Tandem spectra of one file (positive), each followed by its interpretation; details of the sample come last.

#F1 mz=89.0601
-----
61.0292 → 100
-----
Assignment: Likely formula C4H8O2 ([M+H]+, ion C4H9O2+). RT = 21.5 min Collision energy 55.
Chance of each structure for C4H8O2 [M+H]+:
- Ethyl acetate, CCOC(C)=O, p=0.41
- 2-methoxy-3-methyloxirane, COC1OC1C, p=0.05
- 2-methyloxetan-2-ol, CC1(O)CCO1, p=0.04
- other, p=0.50
Peak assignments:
- 61.0292 C2H5O2+ (C2H4 lost)

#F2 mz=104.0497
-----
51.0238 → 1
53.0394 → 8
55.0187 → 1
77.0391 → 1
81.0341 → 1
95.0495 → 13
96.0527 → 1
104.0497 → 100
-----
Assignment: Ion formula C7H6N+; adduct and structure open. RT = 19.3 min Collision energy 55.

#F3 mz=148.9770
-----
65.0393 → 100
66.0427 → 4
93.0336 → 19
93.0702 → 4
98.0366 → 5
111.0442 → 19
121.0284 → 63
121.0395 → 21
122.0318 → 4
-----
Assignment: Unassigned. RT = 20.1 min Collision energy 55.

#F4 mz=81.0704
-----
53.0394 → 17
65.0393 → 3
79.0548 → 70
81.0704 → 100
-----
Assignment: Mass differences fit C2H4 to 53.0394. Low-mass fragments fit 79.0548 C6H7+. RT = 19.9 min Collision energy 55.

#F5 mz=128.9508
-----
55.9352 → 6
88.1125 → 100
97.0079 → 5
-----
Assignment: Probably not a sample metabolite as such: iron adduct ion, FeC2H3NO2+. This scan alone may not settle the call. RT = 18.8 min Collision energy 55.

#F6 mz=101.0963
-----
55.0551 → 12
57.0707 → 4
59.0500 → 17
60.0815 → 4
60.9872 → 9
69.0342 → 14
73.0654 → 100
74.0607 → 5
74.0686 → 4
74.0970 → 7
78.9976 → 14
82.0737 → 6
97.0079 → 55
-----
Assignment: Tentative composition C6H13O+. The spectrum may be mixed. RT = 19.1 min Collision energy 55.
Chance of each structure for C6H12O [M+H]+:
- 2-Methylpentanal, CCCC(C)C=O, p=0.30
- 2-Hexanone, CCCCC(C)=O, p=0.10
- 2-ethyl-2-methylcyclopropan-1-ol, CCC1(C)CC1O, p=0.05
- 1-ethoxy-2-methylcyclopropane, CCOC1CC1C, p=0.03
- other, p=0.52
Peak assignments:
- 55.0551 C4H7+ (C2H6O lost)
- 57.0707 C4H9+ (C2H4O lost)
- 59.0500 C3H7O+ (C3H6 lost)
- 73.0654 C4H9O+ (C2H4 lost)

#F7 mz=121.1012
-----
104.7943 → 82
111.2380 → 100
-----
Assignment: Ion formula C9H13+; adduct and structure open. This scan alone may not settle the call. Some main peaks are unassigned, so the spectrum may be mixed. RT = 21.5 min Collision energy 55.

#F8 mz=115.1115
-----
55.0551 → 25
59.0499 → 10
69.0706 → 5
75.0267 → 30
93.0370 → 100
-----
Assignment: Likely formula C7H14O ([M+H]+, ion C7H15O+). Some main peaks are unassigned, so the spectrum may be mixed. RT = 20.4 min Collision energy 55.

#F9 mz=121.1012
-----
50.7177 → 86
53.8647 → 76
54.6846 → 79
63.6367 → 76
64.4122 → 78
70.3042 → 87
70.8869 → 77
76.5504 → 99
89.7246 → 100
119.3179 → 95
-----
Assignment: Ion formula C9H13+; adduct and structure open. This scan alone may not settle the call. Some main peaks are unassigned, so the spectrum may be mixed. RT = 20.8 min Collision energy 55.

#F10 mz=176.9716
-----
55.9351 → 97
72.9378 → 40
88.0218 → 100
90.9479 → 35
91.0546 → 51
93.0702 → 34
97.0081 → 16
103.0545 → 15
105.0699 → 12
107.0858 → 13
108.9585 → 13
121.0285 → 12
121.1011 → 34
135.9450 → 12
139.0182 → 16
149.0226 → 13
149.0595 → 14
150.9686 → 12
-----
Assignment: Not annotated. The spectrum may be mixed. RT = 20.2 min Collision energy 55.

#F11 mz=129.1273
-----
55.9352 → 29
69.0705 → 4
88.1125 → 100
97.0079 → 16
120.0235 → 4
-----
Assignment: Tentative composition C8H17O+. The call may need more than this one scan. Some main peaks are unassigned, so the spectrum may be mixed. The spectrum may be mixed. RT = 20.6 min Collision energy 55.

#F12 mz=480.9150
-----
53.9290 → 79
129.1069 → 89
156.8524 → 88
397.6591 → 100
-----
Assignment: Reads as inorganic or metal-containing ion. RT = 21.0 min Collision energy 55.

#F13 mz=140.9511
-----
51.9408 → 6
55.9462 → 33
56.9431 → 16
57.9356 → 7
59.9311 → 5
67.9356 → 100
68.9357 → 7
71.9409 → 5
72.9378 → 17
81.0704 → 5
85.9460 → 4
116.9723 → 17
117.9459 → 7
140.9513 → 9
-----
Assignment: Reads as inorganic or metal-containing ion. RT = 20.5 min Collision energy 55.

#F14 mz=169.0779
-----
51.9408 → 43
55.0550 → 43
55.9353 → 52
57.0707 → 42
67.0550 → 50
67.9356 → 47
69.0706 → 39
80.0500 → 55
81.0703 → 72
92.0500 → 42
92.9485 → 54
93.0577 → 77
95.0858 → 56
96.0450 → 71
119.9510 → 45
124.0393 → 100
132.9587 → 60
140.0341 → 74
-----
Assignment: Low-mass fragments fit 95.0858 C7H11+, 92.0500 C6H6N+, 81.0703 C6H9+. RT = 21.3 min Collision energy 55.

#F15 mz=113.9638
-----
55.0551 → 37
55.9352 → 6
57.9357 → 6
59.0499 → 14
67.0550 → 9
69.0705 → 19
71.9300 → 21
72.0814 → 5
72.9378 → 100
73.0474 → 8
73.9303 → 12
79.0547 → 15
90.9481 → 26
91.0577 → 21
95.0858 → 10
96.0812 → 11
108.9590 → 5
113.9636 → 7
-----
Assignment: No annotation. The spectrum may be mixed. RT = 21.7 min Collision energy 55.

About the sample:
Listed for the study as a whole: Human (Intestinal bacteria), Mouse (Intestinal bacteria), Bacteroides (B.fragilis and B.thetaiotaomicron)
Acquired on: Thermo Q-Exactive HF
Preparation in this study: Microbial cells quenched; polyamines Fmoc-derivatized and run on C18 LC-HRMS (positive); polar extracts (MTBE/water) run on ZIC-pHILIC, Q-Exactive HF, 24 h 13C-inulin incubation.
Sample metadata: method: Fmoc-derivatization-LC-HRMS; time: 24 h; treatment: 13C-labelled inulin tracer; material: microbial cells
Study: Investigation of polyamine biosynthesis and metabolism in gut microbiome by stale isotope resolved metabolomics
